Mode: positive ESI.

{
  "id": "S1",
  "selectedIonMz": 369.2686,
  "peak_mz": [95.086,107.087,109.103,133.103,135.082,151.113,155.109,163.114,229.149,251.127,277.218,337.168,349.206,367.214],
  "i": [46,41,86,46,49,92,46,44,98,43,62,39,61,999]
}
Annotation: Tentative composition C21H37O5+. A better scan would help confirm this. Much of the strong signal is not assigned to this ion. Elutes at 4.5 min.

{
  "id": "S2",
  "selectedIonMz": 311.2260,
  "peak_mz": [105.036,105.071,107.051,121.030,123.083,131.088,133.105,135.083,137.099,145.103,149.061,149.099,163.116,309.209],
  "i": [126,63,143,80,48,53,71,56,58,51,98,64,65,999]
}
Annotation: Tentative composition C18H31O4+. A better scan would help confirm this. Elutes at 4.5 min.

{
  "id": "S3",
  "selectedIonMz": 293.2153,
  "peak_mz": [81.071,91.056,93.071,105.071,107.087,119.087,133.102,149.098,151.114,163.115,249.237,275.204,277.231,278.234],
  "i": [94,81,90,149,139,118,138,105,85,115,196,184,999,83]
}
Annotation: Tentative composition C18H29O3+. A better scan would help confirm this. Much of the strong signal is not assigned to this ion. Elutes at 4.4 min.

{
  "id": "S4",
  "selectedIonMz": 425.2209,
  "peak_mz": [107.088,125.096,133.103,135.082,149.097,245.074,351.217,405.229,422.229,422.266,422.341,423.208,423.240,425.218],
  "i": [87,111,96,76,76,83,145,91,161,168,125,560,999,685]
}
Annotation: Losses from the precursor: C2H2O3 to 351.217. By mass alone: 107.088 C8H11+. Elutes at 4.4 min.

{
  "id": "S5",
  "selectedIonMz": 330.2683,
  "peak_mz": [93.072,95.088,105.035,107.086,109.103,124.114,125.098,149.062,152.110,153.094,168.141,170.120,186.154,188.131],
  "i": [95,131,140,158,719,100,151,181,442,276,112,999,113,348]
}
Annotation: Tentative composition C18H36NO4+. A better scan would help confirm this. Estimated probability 0.90. Elutes at 4.5 min.
Fragment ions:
  93.072 C7H9+
  105.035 C7H5O+
  107.086 C8H11+
  109.103 C8H13+
  124.114 C8H14N+
  125.098 C8H13O+
  149.062 C9H9O2+
  170.120 C9H16NO2+

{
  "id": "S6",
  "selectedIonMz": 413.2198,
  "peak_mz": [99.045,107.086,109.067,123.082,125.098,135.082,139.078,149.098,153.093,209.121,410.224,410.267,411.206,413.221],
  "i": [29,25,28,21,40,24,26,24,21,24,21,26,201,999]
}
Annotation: By mass alone: 125.098 C8H13O+. Elutes at 4.4 min.

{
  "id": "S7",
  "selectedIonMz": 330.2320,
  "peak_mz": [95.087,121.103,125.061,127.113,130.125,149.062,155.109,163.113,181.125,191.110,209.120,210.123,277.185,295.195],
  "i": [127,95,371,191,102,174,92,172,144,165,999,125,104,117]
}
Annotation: Tentative composition C17H32NO5+. A better scan would help confirm this. Much of the strong signal is not assigned to this ion. Elutes at 4.3 min.

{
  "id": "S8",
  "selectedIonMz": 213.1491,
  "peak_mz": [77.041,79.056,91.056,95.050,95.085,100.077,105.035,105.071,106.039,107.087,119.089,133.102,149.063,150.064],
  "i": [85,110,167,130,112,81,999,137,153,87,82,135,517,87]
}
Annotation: Tentative composition C12H21O3+. A better scan would help confirm this. Estimated probability 0.79. Elutes at 4.4 min.
Fragment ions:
  95.050 C6H7O+
  95.085 C7H11+
  105.035 C7H5O+
  105.071 C8H9+
  107.087 C8H11+
  133.102 C10H13+

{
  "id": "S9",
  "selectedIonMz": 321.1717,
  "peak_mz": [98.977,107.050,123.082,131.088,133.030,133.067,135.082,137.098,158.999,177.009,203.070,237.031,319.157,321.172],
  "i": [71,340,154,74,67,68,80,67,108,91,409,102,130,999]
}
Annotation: Tentative composition C18H25O5+. Elutes at 4.3 min.

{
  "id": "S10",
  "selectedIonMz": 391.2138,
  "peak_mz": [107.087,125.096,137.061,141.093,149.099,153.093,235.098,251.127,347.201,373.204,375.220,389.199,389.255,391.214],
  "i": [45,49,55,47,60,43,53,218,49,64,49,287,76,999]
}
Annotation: Tentative composition C20H32NaO6+. A better scan would help confirm this. Elutes at 4.3 min.

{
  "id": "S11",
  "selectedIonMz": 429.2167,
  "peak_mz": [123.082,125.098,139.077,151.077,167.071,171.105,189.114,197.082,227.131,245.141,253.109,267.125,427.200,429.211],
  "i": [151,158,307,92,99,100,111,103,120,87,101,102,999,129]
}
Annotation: Tentative formulas, best first: C27H29N2O3+ 0.27. Elutes at 4.3 min.

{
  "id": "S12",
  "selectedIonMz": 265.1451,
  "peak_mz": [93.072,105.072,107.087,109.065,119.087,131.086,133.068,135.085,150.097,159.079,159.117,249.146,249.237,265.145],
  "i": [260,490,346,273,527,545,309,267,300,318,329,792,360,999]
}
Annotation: Tentative composition C15H21O4+. Estimated probability 0.84. Elutes at 4.3 min.
Chance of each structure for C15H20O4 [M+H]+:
  C=C1C(=O)OCC1CC=C(C)CC1CC(C)C(=O)O1 (0.21)
  none of these (0.79)
Fragment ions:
  105.072 C8H9+
  107.087 C8H11+
  109.065 C7H9O+
  119.087 C9H11+
  131.086 C10H11+
  159.079 C11H11O+
  159.117 C12H15+
  265.145 C15H21O4+ precursor

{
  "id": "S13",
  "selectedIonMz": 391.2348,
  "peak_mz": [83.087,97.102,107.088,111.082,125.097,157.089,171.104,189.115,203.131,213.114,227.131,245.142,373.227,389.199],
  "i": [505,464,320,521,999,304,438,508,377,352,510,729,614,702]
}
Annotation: Tentative composition C19H35O8+. Elutes at 4.4 min.
Fragment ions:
  83.087 C6H11+
  97.102 C7H13+
  111.082 C7H11O+
  125.097 C8H13O+
  213.114 C11H17O4+
  373.227 C19H33O7+

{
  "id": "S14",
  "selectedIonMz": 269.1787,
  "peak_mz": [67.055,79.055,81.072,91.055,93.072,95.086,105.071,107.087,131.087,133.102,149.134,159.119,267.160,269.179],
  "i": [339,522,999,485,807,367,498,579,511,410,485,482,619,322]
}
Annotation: By mass alone: 149.134 C11H17+, 107.087 C8H11+, 93.072 C7H9+, 81.072 C6H9+, 79.055 C6H7+, 67.055 C5H7+. Elutes at 4.4 min.

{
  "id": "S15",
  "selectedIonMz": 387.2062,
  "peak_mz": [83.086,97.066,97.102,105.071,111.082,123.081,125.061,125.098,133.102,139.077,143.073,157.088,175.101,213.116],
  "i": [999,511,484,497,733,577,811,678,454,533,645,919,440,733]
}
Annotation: By mass alone: 97.102 C7H13+, 83.086 C6H11+. Elutes at 4.3 min.

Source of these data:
Organism: Homo sapiens
Instrument: impact
Sample: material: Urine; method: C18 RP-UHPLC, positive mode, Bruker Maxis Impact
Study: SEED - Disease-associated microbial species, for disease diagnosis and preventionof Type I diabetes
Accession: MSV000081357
